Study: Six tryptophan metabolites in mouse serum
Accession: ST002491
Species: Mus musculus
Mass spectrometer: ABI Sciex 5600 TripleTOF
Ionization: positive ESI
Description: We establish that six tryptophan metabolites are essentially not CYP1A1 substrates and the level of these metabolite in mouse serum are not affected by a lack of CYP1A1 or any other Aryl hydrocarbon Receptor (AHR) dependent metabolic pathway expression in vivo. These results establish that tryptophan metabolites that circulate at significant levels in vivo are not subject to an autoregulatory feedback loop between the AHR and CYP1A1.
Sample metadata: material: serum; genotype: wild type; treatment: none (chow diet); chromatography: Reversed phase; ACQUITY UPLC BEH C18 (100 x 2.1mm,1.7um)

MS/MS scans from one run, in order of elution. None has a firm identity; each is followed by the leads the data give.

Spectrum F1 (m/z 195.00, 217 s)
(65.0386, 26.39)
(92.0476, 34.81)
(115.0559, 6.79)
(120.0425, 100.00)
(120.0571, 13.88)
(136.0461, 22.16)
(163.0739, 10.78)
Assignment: Likely inorganic or metal-containing ion. A better scan would help confirm this. Confidence 0.78.

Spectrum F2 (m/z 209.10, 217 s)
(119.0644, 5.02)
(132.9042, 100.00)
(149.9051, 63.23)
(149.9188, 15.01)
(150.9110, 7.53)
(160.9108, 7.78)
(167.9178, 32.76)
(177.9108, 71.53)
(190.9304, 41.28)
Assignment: Likely inorganic or metal-containing ion. Confidence 0.80.

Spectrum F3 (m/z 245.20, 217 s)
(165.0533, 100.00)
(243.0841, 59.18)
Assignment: Likely inorganic or metal-containing ion. A better scan would help confirm this. Confidence 0.78.

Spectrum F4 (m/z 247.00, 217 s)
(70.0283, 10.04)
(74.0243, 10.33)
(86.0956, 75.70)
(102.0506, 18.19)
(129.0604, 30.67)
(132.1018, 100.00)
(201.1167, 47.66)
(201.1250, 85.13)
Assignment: Likely inorganic or metal-containing ion. A better scan would help confirm this. Confidence 0.78.

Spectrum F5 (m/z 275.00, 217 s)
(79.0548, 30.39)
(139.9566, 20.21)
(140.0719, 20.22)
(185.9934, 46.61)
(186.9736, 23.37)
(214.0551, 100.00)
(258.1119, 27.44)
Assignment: Likely inorganic or metal-containing ion. A better scan would help confirm this. Confidence 0.78.

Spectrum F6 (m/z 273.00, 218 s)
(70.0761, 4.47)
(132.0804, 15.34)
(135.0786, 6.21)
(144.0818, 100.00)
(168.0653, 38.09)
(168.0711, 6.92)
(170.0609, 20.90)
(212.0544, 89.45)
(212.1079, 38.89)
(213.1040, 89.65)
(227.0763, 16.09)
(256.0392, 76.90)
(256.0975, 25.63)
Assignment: Likely inorganic or metal-containing ion. A better scan would help confirm this. Confidence 0.78.

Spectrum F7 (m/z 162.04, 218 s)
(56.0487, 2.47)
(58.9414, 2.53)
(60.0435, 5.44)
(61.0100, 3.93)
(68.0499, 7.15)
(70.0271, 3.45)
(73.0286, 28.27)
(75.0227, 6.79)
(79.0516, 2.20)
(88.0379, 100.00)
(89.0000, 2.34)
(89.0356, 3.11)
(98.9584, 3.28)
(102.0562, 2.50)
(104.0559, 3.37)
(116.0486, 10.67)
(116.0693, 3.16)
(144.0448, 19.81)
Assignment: Low-mass fragments fit 73.0286 C3H5O2+. No confident formula. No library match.

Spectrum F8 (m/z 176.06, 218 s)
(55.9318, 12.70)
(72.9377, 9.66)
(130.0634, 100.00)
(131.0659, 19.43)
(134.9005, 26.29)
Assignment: Likely inorganic or metal-containing ion. A better scan would help confirm this. Confidence 0.78.

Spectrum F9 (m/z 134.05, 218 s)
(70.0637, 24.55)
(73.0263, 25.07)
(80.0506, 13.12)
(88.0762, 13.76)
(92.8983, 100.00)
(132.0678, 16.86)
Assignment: Likely inorganic or metal-containing ion. A better scan would help confirm this. Confidence 0.78.

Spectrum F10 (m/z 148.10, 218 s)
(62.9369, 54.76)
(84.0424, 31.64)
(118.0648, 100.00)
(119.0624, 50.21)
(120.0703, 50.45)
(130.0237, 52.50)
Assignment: Likely inorganic or metal-containing ion. A better scan would help confirm this. Confidence 0.78. The spectrum may be mixed.

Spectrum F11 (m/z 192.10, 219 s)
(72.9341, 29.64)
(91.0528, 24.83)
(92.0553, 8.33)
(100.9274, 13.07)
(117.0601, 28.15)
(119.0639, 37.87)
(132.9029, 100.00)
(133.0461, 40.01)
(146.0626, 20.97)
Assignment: Likely inorganic or metal-containing ion. A better scan would help confirm this. Confidence 0.78.

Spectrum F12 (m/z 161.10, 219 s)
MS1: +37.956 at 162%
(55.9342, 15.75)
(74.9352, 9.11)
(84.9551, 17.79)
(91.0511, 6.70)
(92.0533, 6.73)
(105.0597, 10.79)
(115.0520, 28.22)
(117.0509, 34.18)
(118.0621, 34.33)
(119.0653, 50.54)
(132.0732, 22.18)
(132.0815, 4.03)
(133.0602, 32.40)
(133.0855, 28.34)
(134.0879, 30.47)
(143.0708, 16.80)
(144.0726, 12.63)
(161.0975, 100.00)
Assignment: Likely inorganic or metal-containing ion. A better scan would help confirm this. Confidence 0.78.

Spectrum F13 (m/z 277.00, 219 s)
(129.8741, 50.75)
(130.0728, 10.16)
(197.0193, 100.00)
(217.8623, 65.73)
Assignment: Likely inorganic or metal-containing ion. A better scan would help confirm this. Confidence 0.78.

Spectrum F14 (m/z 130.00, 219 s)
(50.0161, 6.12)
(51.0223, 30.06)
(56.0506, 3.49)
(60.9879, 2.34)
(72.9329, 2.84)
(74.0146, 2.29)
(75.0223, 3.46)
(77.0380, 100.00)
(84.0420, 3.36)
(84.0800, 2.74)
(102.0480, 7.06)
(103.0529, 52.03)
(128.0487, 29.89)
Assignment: Likely inorganic or metal-containing ion. A better scan would help confirm this. Confidence 0.78.

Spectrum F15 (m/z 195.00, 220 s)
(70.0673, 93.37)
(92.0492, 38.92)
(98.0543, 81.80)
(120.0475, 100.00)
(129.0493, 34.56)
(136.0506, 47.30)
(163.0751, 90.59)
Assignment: Likely inorganic or metal-containing ion. A better scan would help confirm this. Confidence 0.78.

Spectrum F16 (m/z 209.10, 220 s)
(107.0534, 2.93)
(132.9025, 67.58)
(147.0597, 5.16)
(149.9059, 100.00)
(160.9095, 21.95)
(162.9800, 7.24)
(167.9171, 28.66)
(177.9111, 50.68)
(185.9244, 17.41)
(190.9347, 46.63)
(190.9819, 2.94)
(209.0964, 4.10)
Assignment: Likely inorganic or metal-containing ion. Confidence 0.80. The spectrum may be mixed.

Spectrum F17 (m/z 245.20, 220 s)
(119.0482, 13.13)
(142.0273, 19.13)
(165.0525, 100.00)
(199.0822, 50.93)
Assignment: Likely inorganic or metal-containing ion. A better scan would help confirm this. Confidence 0.78.

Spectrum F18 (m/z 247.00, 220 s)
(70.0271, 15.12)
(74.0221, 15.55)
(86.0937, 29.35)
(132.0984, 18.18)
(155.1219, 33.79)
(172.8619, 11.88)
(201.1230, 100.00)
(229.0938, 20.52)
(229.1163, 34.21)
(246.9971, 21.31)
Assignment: Likely inorganic or metal-containing ion. A better scan would help confirm this. Confidence 0.78.

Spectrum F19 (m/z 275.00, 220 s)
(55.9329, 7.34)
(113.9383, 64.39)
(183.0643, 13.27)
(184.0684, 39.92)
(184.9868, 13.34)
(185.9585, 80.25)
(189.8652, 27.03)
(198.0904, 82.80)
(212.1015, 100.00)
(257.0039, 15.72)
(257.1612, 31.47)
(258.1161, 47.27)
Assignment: Likely inorganic or metal-containing ion. A better scan would help confirm this. Confidence 0.78.
